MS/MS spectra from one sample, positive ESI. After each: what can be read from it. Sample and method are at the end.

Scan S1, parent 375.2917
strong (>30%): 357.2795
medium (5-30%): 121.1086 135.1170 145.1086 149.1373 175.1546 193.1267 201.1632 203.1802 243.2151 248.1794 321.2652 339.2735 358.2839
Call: Best ion formula, uncertain: C24H39O3+. Likely class: Steroids and steroid derivatives. Elutes at 5.2 min.
Annotated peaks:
  m/z 357.2795 C24H37O2+ loss of H2O
  m/z 203.1802 C15H23+ loss of C9H16O3
  m/z 201.1632 C15H21+ loss of C9H18O3
  m/z 135.1170 C10H15+

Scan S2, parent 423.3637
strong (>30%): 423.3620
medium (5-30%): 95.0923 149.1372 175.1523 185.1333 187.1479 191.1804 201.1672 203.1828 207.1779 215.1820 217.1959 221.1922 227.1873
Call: Best ion formula, uncertain: C30H47O+. A better scan would help confirm this. Elutes at 5.3 min.

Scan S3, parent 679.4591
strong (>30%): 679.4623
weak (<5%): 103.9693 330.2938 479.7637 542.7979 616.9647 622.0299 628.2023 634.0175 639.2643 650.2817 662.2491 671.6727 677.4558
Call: Best ion formula, uncertain: C33H68NaO12+. This ion alone may not settle the call. Elutes at 5.1 min.

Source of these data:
Source: Homo sapiens
Instrument: impact
Method: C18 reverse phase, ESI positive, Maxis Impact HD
Time: day 12
Extract: ethanol-water (9:1)
Clinical group: healthy
Material: feces
Dataset: Malawi Legume Study
Tags: Stool, metabolomics
